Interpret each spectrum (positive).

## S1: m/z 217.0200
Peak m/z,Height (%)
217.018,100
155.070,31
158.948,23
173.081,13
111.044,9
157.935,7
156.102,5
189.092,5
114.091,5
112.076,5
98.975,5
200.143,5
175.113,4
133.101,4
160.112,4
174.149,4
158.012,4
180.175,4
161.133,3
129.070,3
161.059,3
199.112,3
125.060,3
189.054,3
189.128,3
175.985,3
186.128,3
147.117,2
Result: No formula scored well. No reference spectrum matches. tR 86.6 min.

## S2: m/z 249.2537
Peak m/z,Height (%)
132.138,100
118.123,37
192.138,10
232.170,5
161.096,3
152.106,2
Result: Low-mass fragments fit 132.138 C7H18NO+, 118.123 C6H16NO+. No formula scored well. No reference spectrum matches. tR 86.1 min.

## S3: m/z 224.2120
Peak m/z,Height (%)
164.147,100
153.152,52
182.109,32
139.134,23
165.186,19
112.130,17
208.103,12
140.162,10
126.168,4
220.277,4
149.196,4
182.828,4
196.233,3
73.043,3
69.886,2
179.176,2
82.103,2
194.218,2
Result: Ion formula C13H26N3+; adduct and structure open. A better scan would help confirm this. Much of the strong signal is not assigned to this ion. tR 85.9 min.

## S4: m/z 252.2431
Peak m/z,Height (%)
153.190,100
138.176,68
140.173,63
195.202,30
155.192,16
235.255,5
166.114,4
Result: Ion formula C15H30N3+; adduct and structure open. A better scan would help confirm this. Much of the strong signal is not assigned to this ion. tR 86.2 min.

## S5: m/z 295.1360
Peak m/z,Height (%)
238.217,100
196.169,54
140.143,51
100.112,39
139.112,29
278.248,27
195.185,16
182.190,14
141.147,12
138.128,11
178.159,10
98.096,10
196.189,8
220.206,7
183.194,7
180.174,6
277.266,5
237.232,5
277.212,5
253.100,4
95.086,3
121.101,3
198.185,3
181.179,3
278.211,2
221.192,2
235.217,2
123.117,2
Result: Low-mass fragments fit 100.112 C6H14N+, 98.096 C6H12N+. No formula scored well. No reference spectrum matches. tR 86.0 min.

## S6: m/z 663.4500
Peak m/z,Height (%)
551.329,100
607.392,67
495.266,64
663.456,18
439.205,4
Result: [M+H]+ of C42H63O4P, probably Tris(2,4-di-tert-butylphenyl)phosphate, CC(C)(C)c1ccc(OP(=O)(Oc2ccc(C(C)(C)C)cc2C(C)(C)C)Oc2ccc(C(C)(C)C)cc2C(C)(C)C)c(C(C)(C)C)c1. Class: Organic phosphoric acids and derivatives. (p = 0.80). tR 86.7 min.
Peak assignments: m/z 663.456 precursor; m/z 607.392 C38H56O4P+ (C4H8 lost); m/z 551.329 C34H48O4P+; m/z 495.266 C30H40O4P+
Candidates for C42H63O4P [M+H]+, with the chance of each: 0.80 Tris(2,4-di-tert-butylphenyl)phosphate, CC(C)(C)c1ccc(OP(=O)(Oc2ccc(C(C)(C)C)cc2C(C)(C)C)Oc2ccc(C(C)(C)C)cc2C(C)(C)C)c(C(C)(C)C)c1; 0.04 tris(3,5-ditert-butylphenyl) phosphate, CC(C)(C)c1cc(OP(=O)(Oc2cc(C(C)(C)C)cc(C(C)(C)C)c2)Oc2cc(C(C)(C)C)cc(C(C)(C)C)c2)cc(C(C)(C)C)c1; 0.16 none of these

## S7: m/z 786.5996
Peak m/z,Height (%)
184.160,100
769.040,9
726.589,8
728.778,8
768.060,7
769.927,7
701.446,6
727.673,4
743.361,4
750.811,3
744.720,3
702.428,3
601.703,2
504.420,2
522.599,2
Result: Tentative composition C44H85NO8P+. Much of the strong signal is not assigned to this ion. tR 86.7 min.

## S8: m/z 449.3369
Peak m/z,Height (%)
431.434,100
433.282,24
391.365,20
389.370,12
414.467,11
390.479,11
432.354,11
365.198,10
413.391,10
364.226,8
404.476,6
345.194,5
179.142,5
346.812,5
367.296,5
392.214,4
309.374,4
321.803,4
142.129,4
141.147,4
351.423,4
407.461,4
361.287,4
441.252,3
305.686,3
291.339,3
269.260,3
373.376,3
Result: Tentative composition C26H45N2O4+. A better scan would help confirm this. Much of the strong signal is not assigned to this ion. tR 86.4 min.

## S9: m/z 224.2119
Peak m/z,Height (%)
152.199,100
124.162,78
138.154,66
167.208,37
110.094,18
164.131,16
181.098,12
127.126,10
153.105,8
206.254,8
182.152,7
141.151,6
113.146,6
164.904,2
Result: Ion formula C13H26N3+; adduct and structure open. A better scan would help confirm this. Much of the strong signal is not assigned to this ion. tR 87.0 min.

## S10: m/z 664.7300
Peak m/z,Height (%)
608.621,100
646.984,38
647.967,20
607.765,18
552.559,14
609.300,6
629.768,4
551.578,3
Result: Likely inorganic or metal-containing ion. (p = 0.80). tR 86.7 min.

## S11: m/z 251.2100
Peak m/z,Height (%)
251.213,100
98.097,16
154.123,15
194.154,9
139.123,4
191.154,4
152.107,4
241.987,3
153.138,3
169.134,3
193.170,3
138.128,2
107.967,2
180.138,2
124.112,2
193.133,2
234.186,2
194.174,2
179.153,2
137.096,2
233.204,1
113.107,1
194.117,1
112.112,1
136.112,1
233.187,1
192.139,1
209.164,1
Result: Formula candidates: C15H27N2O+ (score 0.59, explains 81%). If right, neutral C15H26N2O, [M+H]+. If C15H27N2O+: fragments: 234.186 C15H24NO+, 209.164 C12H21N2O+, 194.154 C12H20NO+, 193.170 C12H21N2+, 193.133 C11H17N2O+, 192.139 C12H18NO+, 191.154 C12H19N2+, 180.138 C11H18NO+, 179.153 C11H19N2+, 169.134 C9H17N2O+, 154.123 C9H16NO+, 153.138 C9H17N2+, 152.107 C9H14NO+, 139.123 C8H15N2+, 138.128 C9H16N+, 137.096 C9H13O+, 136.112 C9H14N+, 124.112 C8H14N+, 113.107 C6H13N2+, 112.112 C7H14N+, 98.097 C6H12N+. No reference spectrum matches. tR 86.3 min.

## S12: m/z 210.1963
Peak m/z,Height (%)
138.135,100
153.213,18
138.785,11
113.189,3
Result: Ion formula C12H24N3+; adduct and structure open. A better scan would help confirm this. Much of the strong signal is not assigned to this ion. tR 86.2 min.

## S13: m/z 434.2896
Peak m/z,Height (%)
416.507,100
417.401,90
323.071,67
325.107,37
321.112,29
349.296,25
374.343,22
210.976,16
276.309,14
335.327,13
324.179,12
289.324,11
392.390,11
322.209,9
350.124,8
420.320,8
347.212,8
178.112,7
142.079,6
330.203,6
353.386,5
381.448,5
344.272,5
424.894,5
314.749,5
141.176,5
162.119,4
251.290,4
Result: Tentative composition C25H40NO5+. Much of the strong signal is not assigned to this ion. tR 86.1 min.

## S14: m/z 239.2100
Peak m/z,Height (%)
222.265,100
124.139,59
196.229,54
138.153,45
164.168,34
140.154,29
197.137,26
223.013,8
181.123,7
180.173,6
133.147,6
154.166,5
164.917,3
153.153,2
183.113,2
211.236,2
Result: Ion formula C14H27N2O+; adduct and structure open. A better scan would help confirm this. Much of the strong signal is not assigned to this ion. tR 86.6 min.

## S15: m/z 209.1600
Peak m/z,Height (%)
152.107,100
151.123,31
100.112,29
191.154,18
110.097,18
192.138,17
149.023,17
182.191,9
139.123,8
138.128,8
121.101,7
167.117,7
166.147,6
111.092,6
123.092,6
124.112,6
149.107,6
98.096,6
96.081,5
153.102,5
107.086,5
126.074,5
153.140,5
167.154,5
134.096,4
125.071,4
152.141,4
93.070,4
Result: No formula scored well. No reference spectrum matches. tR 86.3 min.

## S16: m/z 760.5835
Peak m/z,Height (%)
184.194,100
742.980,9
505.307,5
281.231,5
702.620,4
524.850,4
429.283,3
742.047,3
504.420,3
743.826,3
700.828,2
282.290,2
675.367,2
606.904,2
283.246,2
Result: Ion formula C42H83NO8P+; adduct and structure open. A better scan would help confirm this. Much of the strong signal is not assigned to this ion. tR 86.4 min.

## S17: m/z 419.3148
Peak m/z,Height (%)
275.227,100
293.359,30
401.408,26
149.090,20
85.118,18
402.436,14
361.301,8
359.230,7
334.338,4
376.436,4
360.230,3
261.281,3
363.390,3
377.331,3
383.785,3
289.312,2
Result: Tentative composition C26H43O4+. A better scan would help confirm this. Much of the strong signal is not assigned to this ion. tR 86.3 min.

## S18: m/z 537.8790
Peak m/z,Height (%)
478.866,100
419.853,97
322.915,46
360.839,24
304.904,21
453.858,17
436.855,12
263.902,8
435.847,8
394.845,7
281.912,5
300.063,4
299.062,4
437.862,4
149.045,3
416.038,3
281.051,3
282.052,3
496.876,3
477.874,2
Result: Likely inorganic or metal-containing ion. (p = 0.80). tR 86.6 min.

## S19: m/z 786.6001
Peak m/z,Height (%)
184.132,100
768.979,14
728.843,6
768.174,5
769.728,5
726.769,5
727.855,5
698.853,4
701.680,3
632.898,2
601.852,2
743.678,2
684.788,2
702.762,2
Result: Tentative composition C44H85NO8P+. tR 85.7 min.

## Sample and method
Organism: Homo sapiens
Acquired on: LTQ Orbitrap Velos
Time: 12 h
Method: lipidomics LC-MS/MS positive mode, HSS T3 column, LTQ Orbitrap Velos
Treatment: icMERS-CoV infection
Material: primary human airway epithelial cells
Study: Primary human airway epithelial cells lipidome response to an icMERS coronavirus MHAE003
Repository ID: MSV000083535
